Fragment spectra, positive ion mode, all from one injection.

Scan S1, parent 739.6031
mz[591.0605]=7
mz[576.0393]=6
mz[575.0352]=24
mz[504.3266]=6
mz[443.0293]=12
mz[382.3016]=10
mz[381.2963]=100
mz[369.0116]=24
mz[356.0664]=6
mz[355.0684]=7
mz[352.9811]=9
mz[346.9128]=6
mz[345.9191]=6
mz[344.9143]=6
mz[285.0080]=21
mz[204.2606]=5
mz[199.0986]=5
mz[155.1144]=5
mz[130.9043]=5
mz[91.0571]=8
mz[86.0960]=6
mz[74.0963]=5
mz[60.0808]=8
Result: Small ions: 86.0960 C5H12N+, 74.0963 C4H12N+, 60.0808 C3H10N+. No confident formula. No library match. Eluted at 11.0 min.

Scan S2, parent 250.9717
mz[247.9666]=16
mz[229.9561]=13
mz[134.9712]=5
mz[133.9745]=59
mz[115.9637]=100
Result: Likely inorganic or metal-containing ion. Eluted at 10.7 min.

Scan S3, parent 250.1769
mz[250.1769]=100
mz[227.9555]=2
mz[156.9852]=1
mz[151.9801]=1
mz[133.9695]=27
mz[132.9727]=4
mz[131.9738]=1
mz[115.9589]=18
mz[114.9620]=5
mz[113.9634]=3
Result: The ion is C13H25NNaO2+. Another ion of the same compound would help confirm this. Eluted at 10.5 min.

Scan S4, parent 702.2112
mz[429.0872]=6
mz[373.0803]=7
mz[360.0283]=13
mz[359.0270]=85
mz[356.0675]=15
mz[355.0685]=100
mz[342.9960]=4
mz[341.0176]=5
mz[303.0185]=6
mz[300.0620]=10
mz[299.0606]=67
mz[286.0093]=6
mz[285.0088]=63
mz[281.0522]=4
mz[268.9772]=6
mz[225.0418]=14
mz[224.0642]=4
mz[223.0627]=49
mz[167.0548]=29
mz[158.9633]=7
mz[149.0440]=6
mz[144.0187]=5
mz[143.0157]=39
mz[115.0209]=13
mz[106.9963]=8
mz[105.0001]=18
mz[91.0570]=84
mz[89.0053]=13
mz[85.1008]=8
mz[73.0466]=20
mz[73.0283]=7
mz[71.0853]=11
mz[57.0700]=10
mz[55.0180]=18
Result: Likely siloxane background ion. Eluted at 11.0 min.

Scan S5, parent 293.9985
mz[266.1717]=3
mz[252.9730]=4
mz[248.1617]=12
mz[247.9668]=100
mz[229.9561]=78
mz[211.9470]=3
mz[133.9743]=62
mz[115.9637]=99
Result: Likely inorganic or metal-containing ion. Eluted at 10.6 min.

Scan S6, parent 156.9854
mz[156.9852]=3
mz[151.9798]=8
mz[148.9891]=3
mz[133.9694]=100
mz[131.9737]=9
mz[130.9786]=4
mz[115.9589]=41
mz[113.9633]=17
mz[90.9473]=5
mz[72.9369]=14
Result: Likely inorganic or metal-containing ion. Eluted at 10.8 min.

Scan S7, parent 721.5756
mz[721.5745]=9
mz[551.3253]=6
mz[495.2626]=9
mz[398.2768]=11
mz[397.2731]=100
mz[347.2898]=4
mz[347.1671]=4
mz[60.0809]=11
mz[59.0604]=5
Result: Small ions: 60.0809 C3H10N+, 59.0604 C2H7N2+. No confident formula. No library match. Eluted at 10.9 min.

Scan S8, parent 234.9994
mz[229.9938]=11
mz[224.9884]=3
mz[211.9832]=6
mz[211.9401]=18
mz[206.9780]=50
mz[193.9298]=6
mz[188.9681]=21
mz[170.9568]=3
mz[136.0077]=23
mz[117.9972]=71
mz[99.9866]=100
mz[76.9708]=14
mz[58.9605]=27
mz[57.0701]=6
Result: Likely inorganic or metal-containing ion. Eluted at 10.8 min.

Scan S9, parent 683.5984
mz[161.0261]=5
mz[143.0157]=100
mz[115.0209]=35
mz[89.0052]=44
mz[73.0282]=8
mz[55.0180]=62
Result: Small ions: 73.0282 C3H5O2+, 55.0180 C3H3O+. Formula candidates: C42H83O4S+ (90% of fragment height). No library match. Eluted at 11.1 min.

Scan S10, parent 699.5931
mz[143.0156]=22 C6H7O2S+
mz[123.0105]=8 C3H7O3S+
mz[115.0208]=6 C5H7OS+
mz[111.1165]=6 C8H15+
mz[105.0001]=100 C3H5O2S+
mz[99.1164]=4
mz[97.1008]=9 C7H13+
mz[89.0052]=9 C3H5OS+
mz[85.1008]=28 C6H13+
mz[83.0852]=8 C6H11+
mz[77.0052]=5 C2H5OS+
mz[73.0281]=18 C3H5O2+
mz[71.9043]=3
mz[71.8997]=5
mz[71.0853]=40 C5H11+
mz[69.0697]=5 C5H9+
mz[57.0700]=34 C4H9+
mz[55.0180]=9 C3H3O+
Result: Tentative composition C42H83O5S+. A better scan would help confirm this. Eluted at 11.2 min.
Structure candidates for C42H82O5S [M+H]+, most likely first: octadecyl 3-(3-octadecoxy-3-oxopropyl)sulfinylpropanoate, CCCCCCCCCCCCCCCCCCOC(=O)CCS(=O)CCC(=O)OCCCCCCCCCCCCCCCCCC: 17% | other: 83%

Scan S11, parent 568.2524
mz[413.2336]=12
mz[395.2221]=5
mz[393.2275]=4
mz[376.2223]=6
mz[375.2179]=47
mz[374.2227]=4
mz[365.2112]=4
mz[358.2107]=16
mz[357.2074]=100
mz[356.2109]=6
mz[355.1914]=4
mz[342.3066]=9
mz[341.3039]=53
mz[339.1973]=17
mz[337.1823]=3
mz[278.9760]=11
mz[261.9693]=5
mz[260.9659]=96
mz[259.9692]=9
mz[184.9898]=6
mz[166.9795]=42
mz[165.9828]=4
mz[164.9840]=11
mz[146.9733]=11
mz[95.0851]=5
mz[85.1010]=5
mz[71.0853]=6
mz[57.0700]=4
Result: Small ions: 95.0851 C7H11+, 71.0853 C5H11+. No confident formula. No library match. Eluted at 11.0 min.

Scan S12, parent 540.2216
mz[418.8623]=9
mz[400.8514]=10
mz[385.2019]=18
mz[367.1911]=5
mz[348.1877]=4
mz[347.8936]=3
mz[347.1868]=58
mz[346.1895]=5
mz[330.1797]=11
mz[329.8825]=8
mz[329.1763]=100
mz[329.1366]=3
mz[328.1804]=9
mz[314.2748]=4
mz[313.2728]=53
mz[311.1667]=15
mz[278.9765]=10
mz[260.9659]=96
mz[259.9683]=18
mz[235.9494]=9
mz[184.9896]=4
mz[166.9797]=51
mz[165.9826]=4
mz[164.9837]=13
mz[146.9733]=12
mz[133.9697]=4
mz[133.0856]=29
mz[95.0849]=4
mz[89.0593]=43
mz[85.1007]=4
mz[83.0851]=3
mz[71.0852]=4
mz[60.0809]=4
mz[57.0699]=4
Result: Small ions: 133.0856 C6H13O3+, 89.0593 C4H9O2+. Commonly read as 133.0856 (polyethylene glycol unit), 89.0593 (polyethylene glycol unit), though other structures fit. No confident formula. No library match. Eluted at 10.6 min.

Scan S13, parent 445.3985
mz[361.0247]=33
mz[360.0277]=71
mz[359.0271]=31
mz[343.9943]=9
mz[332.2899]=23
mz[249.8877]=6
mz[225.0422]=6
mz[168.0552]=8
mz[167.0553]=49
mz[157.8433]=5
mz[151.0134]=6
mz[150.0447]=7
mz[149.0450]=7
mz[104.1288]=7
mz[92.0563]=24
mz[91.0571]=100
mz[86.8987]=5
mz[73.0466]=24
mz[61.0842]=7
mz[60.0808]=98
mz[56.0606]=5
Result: Likely siloxane background ion. A better scan would help confirm this. Eluted at 10.6 min.

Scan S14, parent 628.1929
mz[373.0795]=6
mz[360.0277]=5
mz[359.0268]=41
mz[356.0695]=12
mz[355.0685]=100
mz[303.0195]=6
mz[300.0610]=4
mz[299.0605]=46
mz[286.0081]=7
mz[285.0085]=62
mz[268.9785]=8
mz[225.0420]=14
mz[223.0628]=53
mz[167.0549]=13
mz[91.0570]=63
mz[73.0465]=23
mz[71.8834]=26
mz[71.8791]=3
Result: Likely siloxane background ion. Eluted at 10.7 min.

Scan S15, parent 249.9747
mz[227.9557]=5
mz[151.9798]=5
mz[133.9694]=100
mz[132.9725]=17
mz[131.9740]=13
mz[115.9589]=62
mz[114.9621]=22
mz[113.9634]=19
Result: Likely inorganic or metal-containing ion. Eluted at 10.8 min.

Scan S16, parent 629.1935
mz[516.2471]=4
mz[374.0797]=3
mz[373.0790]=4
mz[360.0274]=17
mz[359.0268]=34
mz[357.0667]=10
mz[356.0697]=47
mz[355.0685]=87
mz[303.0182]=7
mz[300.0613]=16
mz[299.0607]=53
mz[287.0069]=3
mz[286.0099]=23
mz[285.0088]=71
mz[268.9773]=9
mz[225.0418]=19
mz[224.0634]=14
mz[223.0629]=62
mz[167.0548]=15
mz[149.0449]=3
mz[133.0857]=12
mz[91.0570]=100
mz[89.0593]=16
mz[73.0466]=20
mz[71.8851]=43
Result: Likely siloxane background ion. Eluted at 10.7 min.

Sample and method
Instrument: Q Exactive Plus
Run type: standard
Dataset: Staphylococcus aureus lipopeptides
Keywords: Staphylococcus aureus, lipopeptides, septic arthritis
MassIVE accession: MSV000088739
